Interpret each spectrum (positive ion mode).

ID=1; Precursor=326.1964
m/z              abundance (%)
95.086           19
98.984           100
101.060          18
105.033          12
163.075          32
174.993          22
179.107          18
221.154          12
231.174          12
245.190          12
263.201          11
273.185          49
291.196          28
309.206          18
Ion formula probably C17H28NO5+. This ion alone may not settle the call. RT = 576 s

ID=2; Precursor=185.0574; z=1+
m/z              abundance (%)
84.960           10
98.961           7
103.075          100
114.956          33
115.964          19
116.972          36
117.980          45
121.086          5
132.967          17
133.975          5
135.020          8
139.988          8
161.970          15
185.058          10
Ion formula C10H10NaO2+; adduct and structure open. This ion alone may not settle the call. Some main peaks are unassigned, so the spectrum may be mixed. RT = 572 s

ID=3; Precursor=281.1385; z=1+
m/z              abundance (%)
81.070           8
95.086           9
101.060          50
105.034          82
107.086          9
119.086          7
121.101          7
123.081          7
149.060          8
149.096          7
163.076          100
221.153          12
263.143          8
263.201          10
Main product ions: 163.076 C10H11O2+, 105.034 C7H5O+. Ion C15H21O5+, likely [M+H]+ of C15H20O5; structure open. Class: Benzene and substituted derivatives. Confidence 0.89. RT = 582 s

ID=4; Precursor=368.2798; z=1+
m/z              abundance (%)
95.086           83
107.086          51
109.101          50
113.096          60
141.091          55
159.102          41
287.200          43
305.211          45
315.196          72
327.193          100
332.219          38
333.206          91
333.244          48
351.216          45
Losses from the precursor: H2O + NH3 to 333.244. Peaks explained: 333.244 C21H33O3+, 141.091 C8H13O2+, 113.096 C7H13O+, 109.101 C8H13+, 107.086 C8H11+, 95.086 C7H11+. Ion C21H38NO4+, likely [M+NH4]+ of C21H34O4; structure open. Confidence 0.77. RT = 577 s

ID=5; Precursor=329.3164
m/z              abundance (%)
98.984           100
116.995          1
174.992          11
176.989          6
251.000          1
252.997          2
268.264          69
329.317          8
Ion C19H41N2O2+, likely [M+H]+ of C19H40N2O2; structure open. Some main peaks are unassigned, so the spectrum may be mixed. RT = 572 s

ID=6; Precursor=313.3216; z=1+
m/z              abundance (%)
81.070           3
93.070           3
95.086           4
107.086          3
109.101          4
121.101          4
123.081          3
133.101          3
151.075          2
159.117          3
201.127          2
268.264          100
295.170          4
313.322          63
Losses from the precursor: C2H7N to 268.264. Fragments: 268.264 C17H34NO+, 95.086 C7H11+. Tentatively N-[3-(dimethylamino)propyl]tetradecanamide, CCCCCCCCCCCCCC(=O)NCCCN(C)C or a related isomer (C19H40N2O, [M+H]+). Class: Fatty Acyls. Confidence 0.61. RT = 576 s.
Structure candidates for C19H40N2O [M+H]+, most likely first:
  N-[3-(dimethylamino)propyl]tetradecanamide, CCCCCCCCCCCCCC(=O)NCCCN(C)C, p=61%
  not listed, p=39%

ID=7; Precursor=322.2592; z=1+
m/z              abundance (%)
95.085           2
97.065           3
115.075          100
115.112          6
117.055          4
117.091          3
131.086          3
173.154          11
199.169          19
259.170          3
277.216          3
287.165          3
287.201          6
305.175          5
Ion C16H36NO5+, likely [M+NH4]+ of C16H32O5; structure open. A better scan would help confirm this. Confidence 0.84. RT = 575 s

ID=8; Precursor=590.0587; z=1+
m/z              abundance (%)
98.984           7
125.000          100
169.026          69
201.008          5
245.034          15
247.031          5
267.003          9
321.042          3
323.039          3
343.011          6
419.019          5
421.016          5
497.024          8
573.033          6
Ion formula probably C16H36Cl4NO9P2+. The selected precursor is its M+2 isotope peak. Confidence 0.68. RT = 583 s

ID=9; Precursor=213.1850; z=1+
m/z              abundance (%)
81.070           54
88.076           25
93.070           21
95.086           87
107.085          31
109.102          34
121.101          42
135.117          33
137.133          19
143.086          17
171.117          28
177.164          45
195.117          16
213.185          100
Losses from the precursor: 2 H2O to 177.164. Peaks explained: 177.164 C13H21+, 95.086 C7H11+, 81.070 C6H9+. Ion C13H25O2+, likely [M+H]+ of C13H24O2; structure open. Confidence 0.88. RT = 578 s

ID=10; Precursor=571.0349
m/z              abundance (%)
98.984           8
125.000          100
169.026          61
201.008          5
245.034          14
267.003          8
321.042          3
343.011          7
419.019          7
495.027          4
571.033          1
Ion C16H33Cl4O9P2+, likely [M+H]+ of C16H32Cl4O9P2; structure open. Class: Organic phosphoric acids and derivatives. Confidence 0.78. RT = 583 s.
Structure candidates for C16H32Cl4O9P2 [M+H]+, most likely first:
  CC(Cl)COP(=O)(OCCOCCOP(=O)(OCC(C)Cl)OCC(C)Cl)OCC(C)Cl, p=22%
  CC(CCl)OP(=O)(OCCOCCOP(=O)(OC(C)CCl)OC(C)CCl)OC(C)CCl, p=19%
  O=P(OCCCCl)(OCCCCl)OCCOCCOP(=O)(OCCCCl)OCCCCl, p=4%
  not listed, p=55%

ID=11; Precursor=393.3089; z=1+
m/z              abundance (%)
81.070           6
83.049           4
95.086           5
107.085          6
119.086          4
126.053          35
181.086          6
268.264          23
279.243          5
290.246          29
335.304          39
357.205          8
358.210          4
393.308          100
Fragments: 335.304 C19H40N2NaO+, 290.246 C17H33NNaO+, 268.264 C17H34NO+, 126.053 C4H9NNaO2+. Tentatively Myristamidopropyl betaine, CCCCCCCCCCCCCC(=O)NCCC[N+](C)(C)CC(=O)[O-] or a related isomer (C21H42N2O3, [M+Na]+). Class: Carboxylic acids and derivatives. Confidence 0.65. RT = 579 s.
Structure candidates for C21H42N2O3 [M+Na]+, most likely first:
  Myristamidopropyl betaine, CCCCCCCCCCCCCC(=O)NCCC[N+](C)(C)CC(=O)[O-], p=65%
  not listed, p=35%

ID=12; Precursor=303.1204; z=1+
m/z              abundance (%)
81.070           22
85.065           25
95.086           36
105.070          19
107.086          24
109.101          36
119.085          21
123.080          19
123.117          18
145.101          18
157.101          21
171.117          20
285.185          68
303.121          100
Fragment formulas: 109.101 C8H13+, 95.086 C7H11+. Ion C15H20NaO5+, likely [M+Na]+ of C15H20O5; structure open. Confidence 0.91. RT = 578 s.
Structure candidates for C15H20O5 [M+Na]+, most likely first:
  Phaseic acid, CC(C=CC1(O)C2(C)COC1(C)CC(=O)C2)=CC(=O)O, p=4%
  CC(C)C1C2OC(=O)C1C1CCC3(C)C(=O)OC13C2O, p=3%
  Asperaculin A, CC1(C)CC2(C)COC(=O)C3OC(=O)C4(O)CCC1C324, p=3%
  not listed, p=90%

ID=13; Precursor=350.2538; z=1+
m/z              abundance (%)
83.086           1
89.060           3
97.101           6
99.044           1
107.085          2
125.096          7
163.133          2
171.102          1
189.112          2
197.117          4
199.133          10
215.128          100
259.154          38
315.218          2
Peaks explained: 125.096 C8H13O+, 97.101 C7H13+. Ion formula C17H36NO6+; adduct and structure open. Some main peaks are unassigned, so the spectrum may be mixed. RT = 571 s

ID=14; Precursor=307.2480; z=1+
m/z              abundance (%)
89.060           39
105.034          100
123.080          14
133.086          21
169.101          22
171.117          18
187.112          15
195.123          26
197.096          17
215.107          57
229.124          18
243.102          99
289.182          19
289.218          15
Peaks explained: 195.123 C8H19O5+, 133.086 C6H13O3+, 123.080 C8H11O+, 89.060 C4H9O2+. Ion C16H35O5+, likely [M+H]+ of C16H34O5; structure open. RT = 579 s

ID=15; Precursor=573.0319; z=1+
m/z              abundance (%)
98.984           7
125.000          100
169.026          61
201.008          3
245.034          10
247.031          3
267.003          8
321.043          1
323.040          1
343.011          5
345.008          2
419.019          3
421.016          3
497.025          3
Ion formula probably C16H33Cl4O9P2+. Class: Organic phosphoric acids and derivatives. The selected precursor is its M+2 isotope peak. Confidence 0.78. RT = 583 s

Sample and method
Source given for the study: environmental samples
MS platform: Q Exactive
Material: reef water dissolved organic matter
Setting: coral reef
Dataset: Moorea2021 Diel PearlJam Recharge
Keywords: Coral reefs, DOM
